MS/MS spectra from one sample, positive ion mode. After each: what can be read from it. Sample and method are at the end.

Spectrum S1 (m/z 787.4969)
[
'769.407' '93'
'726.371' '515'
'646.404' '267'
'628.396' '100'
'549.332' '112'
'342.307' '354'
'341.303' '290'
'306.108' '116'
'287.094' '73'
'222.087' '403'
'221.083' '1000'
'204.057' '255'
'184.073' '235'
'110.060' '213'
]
Low-mass fragments fit 110.060 C6H8NO+. Retention time: 1619 s.

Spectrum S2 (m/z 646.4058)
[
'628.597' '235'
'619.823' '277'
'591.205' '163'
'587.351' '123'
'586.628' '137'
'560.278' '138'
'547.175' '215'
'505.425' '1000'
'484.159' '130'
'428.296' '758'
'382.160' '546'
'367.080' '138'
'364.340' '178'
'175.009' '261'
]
Tentative composition C33H61NO9P+. A better scan would help confirm this. Retention time: 1558 s.

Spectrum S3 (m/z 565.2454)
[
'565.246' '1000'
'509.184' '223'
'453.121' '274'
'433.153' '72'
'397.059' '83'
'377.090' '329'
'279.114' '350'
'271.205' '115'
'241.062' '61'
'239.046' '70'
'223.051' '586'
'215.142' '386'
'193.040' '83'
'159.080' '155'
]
Tentative composition C29H43O7P2+. Retention time: 1610 s.
Peak assignments: 159.080 C11H11O+; 215.142 C15H19O+; 223.051 C11H12O3P+; 239.046 C11H12O4P+; 241.062 C11H14O4P+; 271.205 C19H27O+; 279.114 C15H20O3P+; 377.090 C15H23O7P2+; 397.059 C17H19O7P2+; 433.153 C19H31O7P2+; 453.121 C21H27O7P2+; 509.184 C25H35O7P2+ (C4H8 lost); 565.246 precursor

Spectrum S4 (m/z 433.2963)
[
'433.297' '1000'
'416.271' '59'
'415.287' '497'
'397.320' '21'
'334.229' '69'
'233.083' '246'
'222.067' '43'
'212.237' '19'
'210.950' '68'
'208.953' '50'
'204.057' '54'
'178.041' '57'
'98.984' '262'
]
Mass differences fit NH3 to 416.271, H2O to 415.287. Retention time: 1651 s.

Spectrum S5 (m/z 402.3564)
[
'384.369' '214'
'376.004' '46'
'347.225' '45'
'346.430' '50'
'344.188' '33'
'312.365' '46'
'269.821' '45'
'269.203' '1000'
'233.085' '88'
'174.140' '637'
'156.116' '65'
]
The ion is C23H48NO4+. A better scan would help confirm this. Retention time: 1584 s.

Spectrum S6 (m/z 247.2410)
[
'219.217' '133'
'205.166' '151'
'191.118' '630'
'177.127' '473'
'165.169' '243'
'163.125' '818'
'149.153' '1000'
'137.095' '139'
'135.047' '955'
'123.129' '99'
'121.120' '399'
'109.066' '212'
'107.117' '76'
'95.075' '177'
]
The ion is C18H31+. A better scan would help confirm this. Some main peaks are unassigned, so the spectrum may be mixed. Retention time: 1628 s.

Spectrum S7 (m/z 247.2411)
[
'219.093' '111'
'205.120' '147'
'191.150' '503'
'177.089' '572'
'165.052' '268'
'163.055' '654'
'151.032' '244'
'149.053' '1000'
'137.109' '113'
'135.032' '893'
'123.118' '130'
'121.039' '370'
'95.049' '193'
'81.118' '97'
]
The ion is C18H31+. A better scan would help confirm this. Some main peaks are unassigned, so the spectrum may be mixed. Retention time: 1567 s.

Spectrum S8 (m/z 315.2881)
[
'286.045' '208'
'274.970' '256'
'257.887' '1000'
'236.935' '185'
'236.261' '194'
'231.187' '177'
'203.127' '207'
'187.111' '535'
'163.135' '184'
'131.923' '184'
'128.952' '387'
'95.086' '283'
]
Tentative composition C19H39O3+. A better scan would help confirm this. Retention time: 1692 s.

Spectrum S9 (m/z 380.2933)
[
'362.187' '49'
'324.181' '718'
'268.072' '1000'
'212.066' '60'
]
The ion is C26H38NO+. A better scan would help confirm this. Retention time: 1587 s.

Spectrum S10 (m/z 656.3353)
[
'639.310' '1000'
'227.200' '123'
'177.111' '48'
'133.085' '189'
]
Tentative formulas, best first: C34H51NNaO10+ 0.14. Mass differences fit NH3 to 639.310. Retention time: 1603 s.

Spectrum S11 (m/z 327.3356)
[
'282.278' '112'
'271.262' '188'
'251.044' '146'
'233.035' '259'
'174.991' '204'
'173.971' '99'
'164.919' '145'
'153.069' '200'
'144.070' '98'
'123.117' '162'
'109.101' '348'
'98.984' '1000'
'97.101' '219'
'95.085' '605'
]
Mass differences fit C2H7N to 282.278. Low-mass fragments fit 123.117 C9H15+, 109.101 C8H13+, 97.101 C7H13+, 95.085 C7H11+. Retention time: 1626 s.

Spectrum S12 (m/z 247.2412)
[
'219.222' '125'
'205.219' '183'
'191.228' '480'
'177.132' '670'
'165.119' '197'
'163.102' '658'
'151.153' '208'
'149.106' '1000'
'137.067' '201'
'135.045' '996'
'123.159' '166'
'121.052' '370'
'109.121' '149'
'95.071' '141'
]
The ion is C18H31+. A better scan would help confirm this. Some main peaks are unassigned, so the spectrum may be mixed. Retention time: 1692 s.

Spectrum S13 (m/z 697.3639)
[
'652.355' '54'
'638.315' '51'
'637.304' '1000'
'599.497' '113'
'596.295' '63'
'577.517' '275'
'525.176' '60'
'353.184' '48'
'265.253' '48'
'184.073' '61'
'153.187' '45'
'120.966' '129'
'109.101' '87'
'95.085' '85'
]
Low-mass fragments fit 109.101 C8H13+, 95.085 C7H11+. Retention time: 1621 s.

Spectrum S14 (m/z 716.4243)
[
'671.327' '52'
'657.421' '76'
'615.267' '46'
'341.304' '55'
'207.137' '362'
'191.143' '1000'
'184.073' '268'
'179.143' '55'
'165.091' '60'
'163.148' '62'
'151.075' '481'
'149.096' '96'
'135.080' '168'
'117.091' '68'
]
Tentative composition C42H58N3O7+. Retention time: 1675 s.
Structure candidates for C42H57N3O7 [M+H]+, most likely first: Cc1cc(C(C)(C)C)c(O)c(C)c1Cn1c(=O)n(Cc2c(C)cc(C(C)(C)C)c(O)c2C)c(=O)n(Cc2c(C)c(O)c(C(C)(C)C)c(O)c2C)c1=O (in silico) (16%); something else (84%)
Peak assignments: 117.091 C6H13O2+; 135.080 C9H11O+; 149.096 C10H13O+; 151.075 C9H11O2+; 163.148 C12H19+; 165.091 C10H13O2+; 179.143 C12H19O+; 184.073 C9H12O4+•; 191.143 C13H19O+; 207.137 C13H19O2+; 341.304 C21H41O3+

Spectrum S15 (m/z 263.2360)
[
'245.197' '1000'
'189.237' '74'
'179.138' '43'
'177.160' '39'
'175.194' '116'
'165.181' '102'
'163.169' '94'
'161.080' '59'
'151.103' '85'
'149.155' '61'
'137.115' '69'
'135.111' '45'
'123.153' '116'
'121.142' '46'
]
The ion is C18H31O+. A better scan would help confirm this. Some main peaks are unassigned, so the spectrum may be mixed. Retention time: 1623 s.

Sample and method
Species: Mus musculus
MS platform: LTQ Orbitrap Velos
Study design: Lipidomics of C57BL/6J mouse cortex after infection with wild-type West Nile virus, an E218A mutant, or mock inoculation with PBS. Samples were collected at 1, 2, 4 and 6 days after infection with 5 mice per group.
Sample metadata: time: 6 days; extract: MPLEx chloroform/methanol, lipid phase; treatment: West Nile virus E218A mutant; method: LC-MS/MS lipidomics, positive mode, C18 150 mm; strain: C57BL/6J; material: brain cortex
Study: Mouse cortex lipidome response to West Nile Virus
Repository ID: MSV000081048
